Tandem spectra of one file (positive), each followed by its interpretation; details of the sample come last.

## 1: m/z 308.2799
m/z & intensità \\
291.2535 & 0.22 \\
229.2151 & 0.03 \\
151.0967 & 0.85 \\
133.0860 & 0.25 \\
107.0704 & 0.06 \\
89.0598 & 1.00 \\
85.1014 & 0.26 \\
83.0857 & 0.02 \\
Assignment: Tentatively 2-[2-(2-decoxyethoxy)ethoxy]ethanol, CCCCCCCCCCOCCOCCOCCO or a related isomer (C16H34O4, [M+NH4]+). Class: Organooxygen compounds. RT = 6.0 min.
Peak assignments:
  291.2535 = C16H35O4+ (NH3 lost)
  151.0967 = C6H15O4+
  107.0704 = C4H11O3+
  85.1014 = C6H13+
Possible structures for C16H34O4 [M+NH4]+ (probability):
  2-[2-(2-decoxyethoxy)ethoxy]ethanol, CCCCCCCCCCOCCOCCOCCO, p=0.56
  2-[2-[2-(8-methylnonoxy)ethoxy]ethoxy]ethanol, CC(C)CCCCCCCOCCOCCOCCO, p=0.11
  other, p=0.33

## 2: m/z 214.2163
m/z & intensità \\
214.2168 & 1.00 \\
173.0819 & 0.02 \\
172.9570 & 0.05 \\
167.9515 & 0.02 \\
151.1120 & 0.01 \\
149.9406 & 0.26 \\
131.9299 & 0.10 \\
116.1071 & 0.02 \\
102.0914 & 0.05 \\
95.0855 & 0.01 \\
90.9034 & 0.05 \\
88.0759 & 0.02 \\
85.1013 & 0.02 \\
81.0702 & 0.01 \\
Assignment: C13H28NO+; most likely C13H27NO as [M+H]+. No structure assigned. RT = 6.0 min

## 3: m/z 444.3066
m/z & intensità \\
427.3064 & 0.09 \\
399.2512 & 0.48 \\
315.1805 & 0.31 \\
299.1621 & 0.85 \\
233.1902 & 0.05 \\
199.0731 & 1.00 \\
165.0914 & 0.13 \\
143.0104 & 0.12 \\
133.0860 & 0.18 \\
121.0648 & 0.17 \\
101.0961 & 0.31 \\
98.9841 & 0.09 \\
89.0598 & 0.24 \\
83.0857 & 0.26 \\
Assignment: Tentative composition C20H47NO7P+. RT = 6.0 min.
Peak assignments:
  399.2512 = C18H40O7P+ (C2H7N lost)
  299.1621 = C12H28O6P+
  233.1902 = C16H25O+
  199.0731 = C6H16O5P+
  165.0914 = C10H13O2+
  143.0104 = C2H8O5P+
  133.0860 = C6H13O3+
  121.0648 = C8H9O+
  101.0961 = C6H13O+
  98.9841 = H4O4P+
  89.0598 = C4H9O2+
  83.0857 = C6H11+

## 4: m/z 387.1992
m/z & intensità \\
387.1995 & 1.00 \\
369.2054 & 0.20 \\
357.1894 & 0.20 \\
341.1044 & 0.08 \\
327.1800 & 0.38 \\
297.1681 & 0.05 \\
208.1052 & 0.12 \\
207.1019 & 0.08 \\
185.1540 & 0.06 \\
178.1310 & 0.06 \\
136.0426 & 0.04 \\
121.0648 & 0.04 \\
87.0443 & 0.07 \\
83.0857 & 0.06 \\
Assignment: C17H32NaO8+; most likely C17H32O8 as [M+Na]+. No structure assigned. Another ion of the same compound would help confirm this. RT = 6.1 min.
Peak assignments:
  387.1995 = precursor
  357.1894 = C16H30NaO7+ (CH2O lost)
  327.1800 = C17H27O6+ (H5NaO2 lost)
  297.1681 = C14H26NaO5+ (C3H6O3 lost)
  207.1019 = C12H15O3+
  185.1540 = C11H21O2+
  121.0648 = C8H9O+
  87.0443 = C4H7O2+
  83.0857 = C6H11+

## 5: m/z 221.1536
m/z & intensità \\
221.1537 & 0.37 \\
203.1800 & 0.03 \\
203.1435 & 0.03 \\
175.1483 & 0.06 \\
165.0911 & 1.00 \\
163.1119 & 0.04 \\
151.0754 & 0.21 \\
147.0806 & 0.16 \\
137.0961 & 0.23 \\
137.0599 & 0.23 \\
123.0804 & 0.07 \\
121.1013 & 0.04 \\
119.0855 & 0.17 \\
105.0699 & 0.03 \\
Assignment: [M+H]+ of C14H20O2; best candidate, uncertain: 2,6-Di-tert-butyl-1,4-benzoquinone, CC(C)(C)C1=CC(=O)C=C(C(C)(C)C)C1=O. RT = 5.9 min.
Peak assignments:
  221.1537 = precursor
  175.1483 = C13H19+ (CH2O2 lost)
  165.0911 = C10H13O2+ (C4H8 lost)
  151.0754 = C9H11O2+ (C5H10 lost)
  147.0806 = C10H11O+ (C4H10O lost)
  137.0961 = C9H13O+ (C5H8O lost)
  137.0599 = C8H9O2+ (C6H12 lost)
  123.0804 = C8H11O+ (C6H10O lost)
  121.1013 = C9H13+
  119.0855 = C9H11+
Possible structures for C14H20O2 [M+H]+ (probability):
  2,6-Di-tert-butyl-1,4-benzoquinone, CC(C)(C)C1=CC(=O)C=C(C(C)(C)C)C1=O, p=0.63
  CC(C)(C)C1=CC(=O)C(C(C)(C)C)=CC1=O, p=0.07
  2,2,5,7,8-Pentamethyl-6-chromanol, Cc1c(C)c2c(c(C)c1O)CCC(C)(C)O2, p=0.06
  2,6-di(butan-2-yl)cyclohexa-2,5-diene-1,4-dione, CCC(C)C1=CC(=O)C=C(C(C)CC)C1=O, p=0.04
  other, p=0.20

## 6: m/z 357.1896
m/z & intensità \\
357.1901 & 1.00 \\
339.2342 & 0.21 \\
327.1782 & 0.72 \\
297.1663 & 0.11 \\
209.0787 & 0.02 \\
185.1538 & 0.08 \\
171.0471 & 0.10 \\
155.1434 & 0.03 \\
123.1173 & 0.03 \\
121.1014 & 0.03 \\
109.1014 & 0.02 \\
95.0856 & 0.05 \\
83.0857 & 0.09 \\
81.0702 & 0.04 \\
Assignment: Tentative composition C16H30NaO7+. RT = 6.0 min.
Peak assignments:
  357.1901 = precursor
  327.1782 = C15H28NaO6+ (CH2O lost)
  297.1663 = C14H26NaO5+ (C2H4O2 lost)
  185.1538 = C11H21O2+
  123.1173 = C9H15+
  95.0856 = C7H11+
  83.0857 = C6H11+
  81.0702 = C6H9+

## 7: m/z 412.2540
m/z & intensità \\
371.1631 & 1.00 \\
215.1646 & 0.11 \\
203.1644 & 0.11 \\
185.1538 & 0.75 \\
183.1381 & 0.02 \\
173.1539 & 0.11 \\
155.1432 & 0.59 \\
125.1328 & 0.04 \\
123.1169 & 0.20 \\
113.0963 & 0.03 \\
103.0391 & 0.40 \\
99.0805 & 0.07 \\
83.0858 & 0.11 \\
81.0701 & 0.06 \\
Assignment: C18H38NO9+; most likely C18H34O9 as [M+NH4]+. No structure assigned. RT = 6.1 min.
Peak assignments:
  215.1646 = C12H23O3+
  203.1644 = C11H23O3+
  185.1538 = C11H21O2+
  173.1539 = C10H21O2+
  155.1432 = C10H19O+
  125.1328 = C9H17+
  123.1169 = C9H15+
  103.0391 = C4H7O3+
  99.0805 = C6H11O+
  83.0858 = C6H11+
  81.0701 = C6H9+

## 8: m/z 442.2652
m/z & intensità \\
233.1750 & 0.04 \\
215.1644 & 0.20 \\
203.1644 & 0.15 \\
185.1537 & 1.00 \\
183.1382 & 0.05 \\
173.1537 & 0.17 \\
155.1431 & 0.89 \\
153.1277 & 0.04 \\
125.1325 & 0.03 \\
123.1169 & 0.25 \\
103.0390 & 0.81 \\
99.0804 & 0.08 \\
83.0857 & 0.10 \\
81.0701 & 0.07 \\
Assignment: C19H40NO10+; most likely C19H36O10 as [M+NH4]+. No structure assigned. RT = 6.0 min.
Peak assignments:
  215.1644 = C12H23O3+
  203.1644 = C11H23O3+
  185.1537 = C11H21O2+
  183.1382 = C11H19O2+
  173.1537 = C10H21O2+
  155.1431 = C10H19O+
  153.1277 = C10H17O+
  123.1169 = C9H15+
  103.0390 = C4H7O3+
  99.0804 = C6H11O+
  83.0857 = C6H11+
  81.0701 = C6H9+

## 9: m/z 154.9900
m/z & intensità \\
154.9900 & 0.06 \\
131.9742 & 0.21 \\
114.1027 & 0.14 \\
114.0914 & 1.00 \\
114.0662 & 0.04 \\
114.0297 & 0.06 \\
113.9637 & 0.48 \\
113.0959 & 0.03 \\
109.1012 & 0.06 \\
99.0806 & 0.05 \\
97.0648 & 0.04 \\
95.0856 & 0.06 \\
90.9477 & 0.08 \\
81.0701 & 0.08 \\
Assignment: Reads as iron adduct ion (FeC4H7N2O+). This scan alone may not settle the call. RT = 6.0 min

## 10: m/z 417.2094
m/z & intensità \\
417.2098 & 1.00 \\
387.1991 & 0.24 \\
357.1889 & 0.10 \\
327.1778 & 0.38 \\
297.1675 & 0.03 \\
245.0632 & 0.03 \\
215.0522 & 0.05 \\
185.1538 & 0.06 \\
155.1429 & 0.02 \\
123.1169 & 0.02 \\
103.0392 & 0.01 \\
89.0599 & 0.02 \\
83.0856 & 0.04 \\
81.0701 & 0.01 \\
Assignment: C18H34NaO9+; most likely C18H34O9 as [M+Na]+. No structure assigned. Another ion of the same compound would help confirm this. RT = 6.0 min.
Peak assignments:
  417.2098 = precursor
  387.1991 = C17H32NaO8+ (CH2O lost)
  357.1889 = C16H30NaO7+ (C2H4O2 lost)
  327.1778 = C15H28NaO6+ (C3H6O3 lost)
  297.1675 = C14H26NaO5+
  245.0632 = C8H14NaO7+
  215.0522 = C7H12NaO6+
  185.1538 = C11H21O2+
  155.1429 = C10H19O+
  123.1169 = C9H15+
  89.0599 = C4H9O2+
  83.0856 = C6H11+

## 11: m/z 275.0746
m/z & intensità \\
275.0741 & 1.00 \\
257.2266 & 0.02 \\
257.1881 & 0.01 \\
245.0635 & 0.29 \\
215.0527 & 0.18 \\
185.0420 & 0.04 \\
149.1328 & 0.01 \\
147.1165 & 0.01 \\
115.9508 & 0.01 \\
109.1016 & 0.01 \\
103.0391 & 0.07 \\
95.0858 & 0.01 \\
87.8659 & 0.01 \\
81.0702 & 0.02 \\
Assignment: Tentative composition C9H16NaO8+. RT = 6.0 min.
Peak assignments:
  275.0741 = precursor
  245.0635 = C8H14NaO7+ (CH2O lost)
  215.0527 = C7H12NaO6+ (C2H4O2 lost)
  185.0420 = C6H10NaO5+ (C3H6O3 lost)
  103.0391 = C4H7O3+
  81.0702 = C6H9+
Possible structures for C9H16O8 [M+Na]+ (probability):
  acetyloxymethoxymethoxymethoxymethoxymethyl acetate, CC(=O)OCOCOCOCOCOC(C)=O, p=0.28
  other, p=0.72

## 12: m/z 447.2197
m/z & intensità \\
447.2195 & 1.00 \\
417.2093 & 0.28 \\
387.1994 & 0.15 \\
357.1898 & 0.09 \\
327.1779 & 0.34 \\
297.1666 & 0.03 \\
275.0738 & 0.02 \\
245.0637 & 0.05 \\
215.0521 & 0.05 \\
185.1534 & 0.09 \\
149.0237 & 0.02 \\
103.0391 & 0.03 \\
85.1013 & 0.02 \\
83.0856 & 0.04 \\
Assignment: C19H36NaO10+; most likely C19H36O10 as [M+Na]+. No structure assigned. Another ion of the same compound would help confirm this. RT = 6.0 min.
Peak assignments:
  447.2195 = precursor
  417.2093 = C18H34NaO9+ (CH2O lost)
  387.1994 = C17H32NaO8+ (C2H4O2 lost)
  327.1779 = C15H28NaO6+
  297.1666 = C14H26NaO5+
  275.0738 = C9H16NaO8+
  245.0637 = C8H14NaO7+
  215.0521 = C7H12NaO6+
  185.1534 = C11H21O2+
  149.0237 = C8H5O3+
  103.0391 = C4H7O3+
  85.1013 = C6H13+
  83.0856 = C6H11+

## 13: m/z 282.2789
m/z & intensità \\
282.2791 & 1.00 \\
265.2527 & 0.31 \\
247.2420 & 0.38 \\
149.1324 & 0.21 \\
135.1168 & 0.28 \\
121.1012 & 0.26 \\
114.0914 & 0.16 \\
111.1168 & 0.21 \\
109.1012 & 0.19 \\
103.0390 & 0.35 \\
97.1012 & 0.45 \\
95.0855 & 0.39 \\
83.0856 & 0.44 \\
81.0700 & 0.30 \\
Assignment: Tentatively the lipid FA 18:1 amide (C18H35NO, [M+H]+). RT = 5.9 min.
Peak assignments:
  282.2791 = precursor
  265.2527 = C18H33O+ (NH3 lost)
  247.2420 = C18H31+ (H2O + NH3 lost)
  149.1324 = C11H17+
  135.1168 = C10H15+
  121.1012 = C9H13+
  114.0914 = C6H12NO+
  111.1168 = C8H15+
  109.1012 = C8H13+
  97.1012 = C7H13+
  95.0855 = C7H11+
  83.0856 = C6H11+
  81.0700 = C6H9+

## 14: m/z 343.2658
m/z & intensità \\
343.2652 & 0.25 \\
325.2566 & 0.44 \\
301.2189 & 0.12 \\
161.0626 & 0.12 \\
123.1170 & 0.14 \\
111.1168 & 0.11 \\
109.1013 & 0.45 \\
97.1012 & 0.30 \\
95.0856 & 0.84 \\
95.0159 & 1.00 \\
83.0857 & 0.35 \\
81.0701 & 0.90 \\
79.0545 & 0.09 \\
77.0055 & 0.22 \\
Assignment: C20H39O2S+; most likely C20H38O2S as [M+H]+. No structure assigned. RT = 5.9 min.
Peak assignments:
  343.2652 = precursor
  325.2566 = C20H37OS+ (H2O lost)
  301.2189 = C17H33O2S+ (C3H6 lost)
  161.0626 = C7H13O2S+
  123.1170 = C9H15+
  111.1168 = C8H15+
  109.1013 = C8H13+
  97.1012 = C7H13+
  95.0856 = C7H11+
  95.0159 = C2H7O2S+
  83.0857 = C6H11+
  81.0701 = C6H9+
  79.0545 = C6H7+
  77.0055 = C2H5OS+

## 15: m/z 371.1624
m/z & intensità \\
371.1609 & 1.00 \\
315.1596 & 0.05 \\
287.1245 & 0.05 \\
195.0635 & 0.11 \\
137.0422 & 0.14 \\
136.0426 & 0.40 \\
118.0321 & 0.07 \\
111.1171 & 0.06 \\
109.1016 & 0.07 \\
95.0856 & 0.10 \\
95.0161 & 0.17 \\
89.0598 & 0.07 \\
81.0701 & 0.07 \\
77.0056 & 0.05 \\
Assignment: Reads as siloxane background ion. This scan alone may not settle the call. RT = 6.1 min

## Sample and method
Instrument: Q Exactive
Run type: pooled QC
Study: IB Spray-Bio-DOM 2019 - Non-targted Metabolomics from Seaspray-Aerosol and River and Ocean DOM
